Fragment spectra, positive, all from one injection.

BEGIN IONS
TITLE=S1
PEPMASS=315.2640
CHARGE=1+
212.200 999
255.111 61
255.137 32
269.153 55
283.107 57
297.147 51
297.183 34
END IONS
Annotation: Likely 2-[3-(decanoylamino)propyl-dimethylazaniumyl]acetate, CCCCCCCCCC(=O)NCCC[N+](C)(C)CC(=O)[O-] (C17H34N2O3, [M+H]+). Observed at 375 s.
Ranked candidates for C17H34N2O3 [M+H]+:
0.72 2-[3-(decanoylamino)propyl-dimethylazaniumyl]acetate, CCCCCCCCCC(=O)NCCC[N+](C)(C)CC(=O)[O-]
0.28 none of these
Annotated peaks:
212.200 = C13H26NO+

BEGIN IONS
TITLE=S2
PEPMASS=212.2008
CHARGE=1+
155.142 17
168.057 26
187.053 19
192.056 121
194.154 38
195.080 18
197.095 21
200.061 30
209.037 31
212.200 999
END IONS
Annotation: Ion formula probably C13H26NO+. Possibly formed in the source. Observed at 375 s.

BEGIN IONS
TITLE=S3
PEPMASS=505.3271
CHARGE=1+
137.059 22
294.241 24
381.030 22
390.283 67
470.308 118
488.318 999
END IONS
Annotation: Composition C28H45N2O6+; not identified further. This scan alone may not settle the call. Some main peaks are unassigned, so the spectrum may be mixed. Observed at 376 s.

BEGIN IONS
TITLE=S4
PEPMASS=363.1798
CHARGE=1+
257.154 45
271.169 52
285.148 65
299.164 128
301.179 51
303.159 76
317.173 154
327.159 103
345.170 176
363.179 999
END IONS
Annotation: Ion C20H27O6+, likely [M+H]+ of C20H26O6; structure open. Observed at 377 s.

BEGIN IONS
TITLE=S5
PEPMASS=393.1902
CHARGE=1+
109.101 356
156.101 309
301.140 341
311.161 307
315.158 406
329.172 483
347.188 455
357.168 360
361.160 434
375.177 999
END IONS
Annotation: Precursor loses H2O to 375.177, 2 H2O to 357.168, CH2O2 + H2O to 329.172. Low-mass fragments fit 156.101 C8H14NO2+, 109.101 C8H13+. Observed at 377 s.

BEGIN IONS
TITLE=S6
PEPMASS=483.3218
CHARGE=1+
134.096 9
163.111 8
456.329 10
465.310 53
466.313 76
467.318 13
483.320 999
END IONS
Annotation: Ion formula probably C29H43N2O4+. Observed at 380 s.

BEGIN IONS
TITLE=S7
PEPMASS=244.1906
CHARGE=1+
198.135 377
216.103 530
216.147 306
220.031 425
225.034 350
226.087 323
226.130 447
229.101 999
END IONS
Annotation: Ion formula probably C13H26NO3+. This scan alone may not settle the call. Observed at 385 s.

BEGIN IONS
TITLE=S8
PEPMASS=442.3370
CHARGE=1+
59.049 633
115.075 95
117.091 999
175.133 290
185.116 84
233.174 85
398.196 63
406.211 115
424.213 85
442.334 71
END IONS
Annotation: Likely PPG (7), CC(O)COC(C)COC(C)COC(C)COC(C)COC(C)COC(C)CO (C21H44O8, [M+NH4]+). Observed at 389 s.
Ranked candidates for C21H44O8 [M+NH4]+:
0.81 PPG (7), CC(O)COC(C)COC(C)COC(C)COC(C)COC(C)COC(C)CO
0.03 CC(O)COCC(C)OCC(C)OCC(C)OCC(C)OCC(C)OCC(C)O
0.16 none of these
Annotated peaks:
59.049 = C3H7O+
115.075 = C6H11O2+
117.091 = C6H13O2+
175.133 = C9H19O3+
185.116 = C10H17O3+
233.174 = C12H25O4+
442.334 = precursor

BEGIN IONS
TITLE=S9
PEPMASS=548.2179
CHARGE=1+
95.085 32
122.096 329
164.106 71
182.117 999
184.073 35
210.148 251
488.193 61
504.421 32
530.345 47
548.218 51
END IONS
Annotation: Low-mass fragments fit 164.106 C10H14NO+, 122.096 C8H12N+. Observed at 403 s.

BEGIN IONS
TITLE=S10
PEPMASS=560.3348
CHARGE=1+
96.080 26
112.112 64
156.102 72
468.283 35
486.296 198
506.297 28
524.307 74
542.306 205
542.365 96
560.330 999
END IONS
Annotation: Low-mass fragments fit 156.102 C8H14NO2+, 112.112 C7H14N+, 96.080 C6H10N+. Observed at 404 s.

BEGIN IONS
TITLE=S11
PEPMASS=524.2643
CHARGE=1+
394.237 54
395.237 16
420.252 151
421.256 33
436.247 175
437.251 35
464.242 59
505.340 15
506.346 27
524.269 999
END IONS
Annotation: Ion formula probably C30H38NO7+. Observed at 407 s.
Annotated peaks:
394.237 = C25H32NO3+
420.252 = C27H34NO3+
436.247 = C27H34NO4+ loss of C3H4O3
464.242 = C28H34NO5+ loss of C2H4O2

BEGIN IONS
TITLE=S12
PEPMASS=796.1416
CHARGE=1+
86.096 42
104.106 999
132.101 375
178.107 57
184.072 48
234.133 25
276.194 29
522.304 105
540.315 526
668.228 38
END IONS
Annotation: Low-mass fragments fit 132.101 C6H14NO2+, 104.106 C5H14NO+. Commonly read as 104.106 (choline), though other structures fit. Observed at 407 s.

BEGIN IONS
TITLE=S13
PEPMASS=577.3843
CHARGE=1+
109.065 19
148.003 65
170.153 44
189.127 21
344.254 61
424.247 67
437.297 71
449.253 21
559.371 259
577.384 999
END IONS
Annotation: Ion formula probably C32H53N2O7+. This scan alone may not settle the call. Observed at 408 s.
Annotated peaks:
109.065 = C7H9O+
170.153 = C10H20NO+
189.127 = C13H17O+
559.371 = C32H51N2O6+ loss of H2O
577.384 = precursor

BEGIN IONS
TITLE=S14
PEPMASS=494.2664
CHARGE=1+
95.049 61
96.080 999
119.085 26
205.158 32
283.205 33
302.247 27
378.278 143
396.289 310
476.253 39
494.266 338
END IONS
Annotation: Precursor loses H3PO4 to 396.289. Formula candidates: C26H41NO6P+ (score 0.90, explains 86%). Top candidate: [M+H]+ of C26H40NO6P. Under C26H41NO6P+: peaks explained: 396.289 C26H38NO2+, 96.080 C6H10N+, 95.049 C6H7O+. Observed at 410 s.

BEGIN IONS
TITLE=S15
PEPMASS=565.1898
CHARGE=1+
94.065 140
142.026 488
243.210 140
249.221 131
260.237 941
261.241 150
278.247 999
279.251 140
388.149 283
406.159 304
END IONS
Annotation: Low-mass fragments fit 94.065 C6H8N+. Observed at 412 s.

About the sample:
Source given for the study: environmental samples
Mass spectrometer: LTQ Orbitrap Elite
Preparation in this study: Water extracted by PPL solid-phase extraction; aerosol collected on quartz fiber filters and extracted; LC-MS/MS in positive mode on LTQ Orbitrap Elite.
Latitude and longitude as deposited: 32.87 N, 117.26 W
Setting: surf zone
Method: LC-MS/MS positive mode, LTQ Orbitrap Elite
Extract: PPL solid-phase extraction
Material: seawater or river water
Data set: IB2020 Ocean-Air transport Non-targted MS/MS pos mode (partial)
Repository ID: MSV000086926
